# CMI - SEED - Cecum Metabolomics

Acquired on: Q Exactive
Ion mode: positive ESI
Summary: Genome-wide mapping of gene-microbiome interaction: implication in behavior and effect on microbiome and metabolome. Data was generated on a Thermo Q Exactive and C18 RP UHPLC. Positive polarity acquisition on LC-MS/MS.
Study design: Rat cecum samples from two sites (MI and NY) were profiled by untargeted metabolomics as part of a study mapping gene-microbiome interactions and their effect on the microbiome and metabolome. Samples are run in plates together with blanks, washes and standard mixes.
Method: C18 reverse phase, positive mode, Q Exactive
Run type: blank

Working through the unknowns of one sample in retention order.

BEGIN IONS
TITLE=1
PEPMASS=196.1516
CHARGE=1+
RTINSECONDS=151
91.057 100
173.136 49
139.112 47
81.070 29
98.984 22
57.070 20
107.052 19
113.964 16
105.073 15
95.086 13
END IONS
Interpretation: Not annotated.

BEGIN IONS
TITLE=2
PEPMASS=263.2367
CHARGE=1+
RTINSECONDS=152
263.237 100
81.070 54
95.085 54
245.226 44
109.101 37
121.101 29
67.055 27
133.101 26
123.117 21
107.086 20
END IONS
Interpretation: Composition C18H31O+; not identified further. Likely class: Fatty Acyls.

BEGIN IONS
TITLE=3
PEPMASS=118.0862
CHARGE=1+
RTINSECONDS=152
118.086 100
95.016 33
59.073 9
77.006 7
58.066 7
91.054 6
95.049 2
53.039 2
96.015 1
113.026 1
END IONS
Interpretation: Composition C5H12NO2+; not identified further.

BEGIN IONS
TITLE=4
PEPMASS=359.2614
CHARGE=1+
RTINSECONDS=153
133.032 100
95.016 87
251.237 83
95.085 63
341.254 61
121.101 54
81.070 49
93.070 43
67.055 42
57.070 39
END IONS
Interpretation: Tentative formulas, best first: C20H39O3S+, score 0.65. By mass alone: 121.101 C9H13+, 95.085 C7H11+, 93.070 C7H9+, 81.070 C6H9+, 67.055 C5H7+, 57.070 C4H9+.

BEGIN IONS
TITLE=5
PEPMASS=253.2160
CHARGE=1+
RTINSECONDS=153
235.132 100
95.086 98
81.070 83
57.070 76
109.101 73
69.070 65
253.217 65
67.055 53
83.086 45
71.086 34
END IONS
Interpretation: Composition C16H29O2+; not identified further. Likely class: Fatty Acyls.

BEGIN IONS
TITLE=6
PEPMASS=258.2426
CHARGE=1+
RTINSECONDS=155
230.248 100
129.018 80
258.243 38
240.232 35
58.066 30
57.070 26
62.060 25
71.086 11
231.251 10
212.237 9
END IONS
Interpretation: C15H32NO2+; most likely C15H31NO2 as [M+H]+. No structure assigned.
Structure candidates for C15H31NO2 [M+H]+, most likely first: CCCCCCCCCCCCN(C=O)CCO (in silico), p=0.20; none of these, p=0.80

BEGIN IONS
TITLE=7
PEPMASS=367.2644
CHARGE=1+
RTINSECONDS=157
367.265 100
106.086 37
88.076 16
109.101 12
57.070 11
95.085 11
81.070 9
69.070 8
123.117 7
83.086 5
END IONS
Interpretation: By mass alone: 123.117 C9H15+, 109.101 C8H13+, 106.086 C4H12NO2+, 95.085 C7H11+, 88.076 C4H10NO+, 81.070 C6H9+, 69.070 C5H9+, 57.070 C4H9+.

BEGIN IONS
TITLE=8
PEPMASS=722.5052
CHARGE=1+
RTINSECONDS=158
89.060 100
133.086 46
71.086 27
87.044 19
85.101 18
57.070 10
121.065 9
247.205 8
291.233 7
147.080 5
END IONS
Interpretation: [M+NH4]+ of C37H68O12; a weak lead is CCCCCCCCCc1ccc(OCCOCCOCCOCCOCCOCCOCCOCCOCCOCCOCCO)cc1 or something close to it.
Structure candidates for C37H68O12 [M+NH4]+, most likely first: CCCCCCCCCc1ccc(OCCOCCOCCOCCOCCOCCOCCOCCOCCOCCOCCO)cc1, p=0.37; CCCCCCC(C)(C)c1ccc(OCCOCCOCCOCCOCCOCCOCCOCCOCCOCCOCCO)cc1, p=0.11; CCC(C)CCC(CC)c1ccc(OCCOCCOCCOCCOCCOCCOCCOCCOCCOCCOCCO)cc1, p=0.06; none of these, p=0.46
